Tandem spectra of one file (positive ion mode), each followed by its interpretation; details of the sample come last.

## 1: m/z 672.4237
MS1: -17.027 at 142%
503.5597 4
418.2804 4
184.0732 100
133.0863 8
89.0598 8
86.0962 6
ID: Likely formula C35H62NO9P ([M+H]+, ion C35H63NO9P+). Likely class: Glycerophospholipids. RT 201 s. Energy setting: 30.
Fragment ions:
184.0732 C5H15NO4P+
86.0962 C5H12N+

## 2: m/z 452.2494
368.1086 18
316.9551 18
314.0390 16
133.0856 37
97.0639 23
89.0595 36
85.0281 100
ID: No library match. Tentative formulas, best first: C20H38NO10+ 0.61. Assuming C20H38NO10+: fragments: 133.0856 C6H13O3+, 97.0639 C6H9O+, 89.0595 C4H9O2+, 85.0281 C4H5O2+. The spectrum may be mixed. RT 201 s. Energy setting: 30.

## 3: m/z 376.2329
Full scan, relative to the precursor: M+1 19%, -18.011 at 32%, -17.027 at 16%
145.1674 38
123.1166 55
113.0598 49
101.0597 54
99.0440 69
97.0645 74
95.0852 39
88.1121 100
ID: The ion is C18H34NO7+. This scan alone may not settle the call. RT 202 s. Energy setting: 30.
Fragment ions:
123.1166 C9H15+
113.0598 C6H9O2+
101.0597 C5H9O2+
99.0440 C5H7O2+
97.0645 C6H9O+
95.0852 C7H11+
88.1121 C5H14N+

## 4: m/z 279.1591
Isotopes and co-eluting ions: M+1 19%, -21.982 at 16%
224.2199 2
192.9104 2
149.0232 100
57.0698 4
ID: Likely formula C16H22O4 ([M+H]+, ion C16H23O4+). Likely class: Benzene and substituted derivatives. RT 202 s. Energy setting: 30.
Fragment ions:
149.0232 C8H5O3+
Ranked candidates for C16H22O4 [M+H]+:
Dibutyl phthalate, CCCCOC(=O)c1ccccc1C(=O)OCCCC 0.32
Diisobutyl phthalate, CC(C)COC(=O)c1ccccc1C(=O)OCC(C)C 0.14
Octyl hydrogen phthalate, CCCCCCCCOC(=O)c1ccccc1C(=O)O 0.03
other 0.51

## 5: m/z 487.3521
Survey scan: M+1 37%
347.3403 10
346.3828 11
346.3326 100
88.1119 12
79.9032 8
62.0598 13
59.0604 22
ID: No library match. No formula scored well. Neutral losses: C2H8NO4P to 346.3326. Low-mass fragments fit 88.1119 C5H14N+, 62.0598 C2H8NO+, 59.0604 C2H7N2+. RT 202 s. Energy setting: 30.

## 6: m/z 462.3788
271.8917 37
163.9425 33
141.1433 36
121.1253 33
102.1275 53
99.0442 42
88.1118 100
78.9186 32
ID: Tentative composition C25H52NO6+. The spectrum may be mixed. RT 202 s. Energy setting: 30.
Fragment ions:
102.1275 C6H16N+
99.0442 C5H7O2+
88.1118 C5H14N+

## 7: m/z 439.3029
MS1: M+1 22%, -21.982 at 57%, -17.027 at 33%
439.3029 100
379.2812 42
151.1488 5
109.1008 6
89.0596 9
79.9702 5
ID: Tentative composition C23H44NaO6+. RT 203 s. Energy setting: 30.
Fragment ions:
439.3029 C23H44NaO6+ (precursor)
379.2812 C21H40NaO4+ loss of C2H4O2
151.1488 C11H19+
109.1008 C8H13+
Ranked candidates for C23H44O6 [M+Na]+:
2-O-[(3r)-3-(acetyloxy)octadecanoyl]-glycerol, CCCCCCCCCCCCCCCC(CC(=O)OC(CO)CO)OC(C)=O 0.24
other 0.76

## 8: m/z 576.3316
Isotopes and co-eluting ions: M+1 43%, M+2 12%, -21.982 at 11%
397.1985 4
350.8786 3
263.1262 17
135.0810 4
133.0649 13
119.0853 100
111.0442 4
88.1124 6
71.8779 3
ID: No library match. No formula scored well. Low-mass fragments fit 119.0853 C9H11+, 88.1124 C5H14N+. RT 203 s. Energy setting: 30.

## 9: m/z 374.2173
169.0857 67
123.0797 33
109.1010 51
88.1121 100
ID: Tentative composition C18H32NO7+. The spectrum may be mixed. RT 203 s. Energy setting: 30.
Fragment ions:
169.0857 C9H13O3+
123.0797 C8H11O+
109.1010 C8H13+
88.1121 C5H14N+

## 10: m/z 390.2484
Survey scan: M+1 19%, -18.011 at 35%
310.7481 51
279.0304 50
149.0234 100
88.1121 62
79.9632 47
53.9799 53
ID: Tentative composition C19H36NO7+. This scan alone may not settle the call. Some main peaks are unassigned, so the spectrum may be mixed. RT 203 s. Energy setting: 30.

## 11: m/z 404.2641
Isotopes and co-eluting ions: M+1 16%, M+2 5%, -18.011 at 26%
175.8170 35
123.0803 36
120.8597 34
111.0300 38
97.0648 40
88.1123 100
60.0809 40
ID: Tentative composition C20H38NO7+. This scan alone may not settle the call. RT 203 s. Energy setting: 30.
Fragment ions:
123.0803 C8H11O+
97.0648 C6H9O+
88.1123 C5H14N+
60.0809 C3H10N+

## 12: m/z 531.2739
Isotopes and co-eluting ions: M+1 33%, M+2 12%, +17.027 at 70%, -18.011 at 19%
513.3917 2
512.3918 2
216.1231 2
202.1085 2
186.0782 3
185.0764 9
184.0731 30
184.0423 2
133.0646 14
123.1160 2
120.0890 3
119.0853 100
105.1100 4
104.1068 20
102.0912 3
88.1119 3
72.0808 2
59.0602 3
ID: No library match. Tentative formulas, best first: C25H43N2O8S+ 0.19. Low-mass fragments fit 119.0853 C9H11+, 104.1068 C5H14NO+. Possible markers: 104.1068 (choline). RT 204 s. Energy setting: 30.

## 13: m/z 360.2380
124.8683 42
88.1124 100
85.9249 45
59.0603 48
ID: Tentative composition C18H34NO6+. This scan alone may not settle the call. Some main peaks are unassigned, so the spectrum may be mixed. The spectrum may be mixed. RT 204 s. Energy setting: 30.

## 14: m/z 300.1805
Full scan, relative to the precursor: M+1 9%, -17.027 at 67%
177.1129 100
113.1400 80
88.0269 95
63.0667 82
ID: Tentative composition C15H26NO5+. This scan alone may not settle the call. RT 204 s. Energy setting: 30.

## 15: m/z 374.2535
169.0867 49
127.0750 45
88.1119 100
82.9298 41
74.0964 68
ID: Tentative composition C19H36NO6+. This scan alone may not settle the call. The spectrum may be mixed. RT 204 s. Energy setting: 30.
Fragment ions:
127.0750 C7H11O2+
88.1119 C5H14N+
74.0964 C4H12N+

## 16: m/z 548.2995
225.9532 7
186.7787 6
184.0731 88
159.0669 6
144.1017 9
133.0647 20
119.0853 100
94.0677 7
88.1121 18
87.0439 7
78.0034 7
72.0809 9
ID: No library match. Tentative formulas, best first: C26H47NO9P+ 0.12. Low-mass fragments fit 144.1017 C7H14NO2+, 119.0853 C9H11+, 88.1121 C5H14N+, 87.0439 C4H7O2+, 72.0809 C4H10N+. The spectrum may be mixed. RT 204 s. Energy setting: 30.

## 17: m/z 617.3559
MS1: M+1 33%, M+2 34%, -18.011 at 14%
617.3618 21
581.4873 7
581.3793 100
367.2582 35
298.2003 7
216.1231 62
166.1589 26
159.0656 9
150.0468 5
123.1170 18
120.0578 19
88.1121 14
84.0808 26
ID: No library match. No formula scored well. Neutral losses: HCl to 581.3793. Low-mass fragments fit 166.1589 C11H20N+, 123.1170 C9H15+, 88.1121 C5H14N+, 84.0808 C5H10N+. Possible markers: 84.0808 (lysine or pipecolate immonium). RT 204 s. Energy setting: 30.

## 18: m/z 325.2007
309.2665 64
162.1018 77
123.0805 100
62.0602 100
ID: The ion is C18H29O5+. This scan alone may not settle the call. Some main peaks are unassigned, so the spectrum may be mixed. The spectrum may be mixed. RT 204 s. Energy setting: 30.

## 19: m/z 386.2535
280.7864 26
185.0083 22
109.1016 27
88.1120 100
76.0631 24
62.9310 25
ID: Tentative composition C20H36NO6+. This scan alone may not settle the call. The spectrum may be mixed. RT 204 s. Energy setting: 30.
Fragment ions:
185.0083 C7H5O6+
109.1016 C8H13+

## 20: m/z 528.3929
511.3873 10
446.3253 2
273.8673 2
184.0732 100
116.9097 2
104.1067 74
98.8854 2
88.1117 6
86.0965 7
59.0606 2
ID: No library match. No formula scored well. Low-mass fragments fit 104.1067 C5H14NO+, 88.1117 C5H14N+, 86.0965 C5H12N+. Possible markers: 104.1067 (choline). The spectrum may be mixed. RT 205 s. Energy setting: 30.

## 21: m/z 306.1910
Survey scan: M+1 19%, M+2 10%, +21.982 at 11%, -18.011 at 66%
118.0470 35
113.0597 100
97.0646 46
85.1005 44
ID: Tentative composition C14H28NO6+. RT 205 s. Energy setting: 30.
Fragment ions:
113.0597 C6H9O2+
97.0646 C6H9O+
85.1005 C6H13+

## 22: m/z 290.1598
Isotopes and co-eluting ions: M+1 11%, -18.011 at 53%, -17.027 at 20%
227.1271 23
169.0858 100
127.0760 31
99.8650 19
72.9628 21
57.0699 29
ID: Likely formula C13H20O6 ([M+NH4]+, ion C13H24NO6+). RT 205 s. Energy setting: 30.
Fragment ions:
227.1271 C12H19O4+ loss of CH5NO2
169.0858 C9H13O3+
127.0760 C7H11O2+
57.0699 C4H9+

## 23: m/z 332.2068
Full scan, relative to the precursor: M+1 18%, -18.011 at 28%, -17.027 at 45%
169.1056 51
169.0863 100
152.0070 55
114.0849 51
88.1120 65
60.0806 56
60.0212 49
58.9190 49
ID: Tentative composition C16H30NO6+. This scan alone may not settle the call. RT 205 s. Energy setting: 30.
Fragment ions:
169.0863 C9H13O3+
88.1120 C5H14N+
60.0806 C3H10N+

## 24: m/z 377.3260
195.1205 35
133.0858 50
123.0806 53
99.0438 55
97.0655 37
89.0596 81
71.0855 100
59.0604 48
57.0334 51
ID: Likely formula C21H44O5 ([M+H]+, ion C21H45O5+). This scan alone may not settle the call. The spectrum may be mixed. RT 205 s. Energy setting: 30.
Fragment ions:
123.0806 C8H11O+
99.0438 C5H7O2+
97.0655 C6H9O+
71.0855 C5H11+
57.0334 C3H5O+
Ranked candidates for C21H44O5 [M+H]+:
2-[2-[2-(2-tridecoxyethoxy)ethoxy]ethoxy]ethanol, CCCCCCCCCCCCCOCCOCCOCCOCCO 0.35
other 0.65

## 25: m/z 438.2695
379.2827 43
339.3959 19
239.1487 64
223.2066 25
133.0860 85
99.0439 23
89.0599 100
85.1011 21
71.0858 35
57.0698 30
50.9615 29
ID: Tentative composition C20H40NO9+. This ion alone may not settle the call. The spectrum may be mixed. RT 205 s. Energy setting: 30.
Fragment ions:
239.1487 C10H23O6+
133.0860 C6H13O3+
99.0439 C5H7O2+
89.0599 C4H9O2+
85.1011 C6H13+
71.0858 C5H11+
57.0698 C4H9+

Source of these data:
Organism or sample type: Caenorhabditis elegans
Instrument: Thermo Orbitrap ID-X Tribrid
Sample metadata: time: day 1 adult; method: positive mode lipidomics, C18; medium: NGM plates with OP50, 51 mM NaCl; material: whole worms (day 1 adults); genotype: wild type; sample source: C.Elegans tissue
Data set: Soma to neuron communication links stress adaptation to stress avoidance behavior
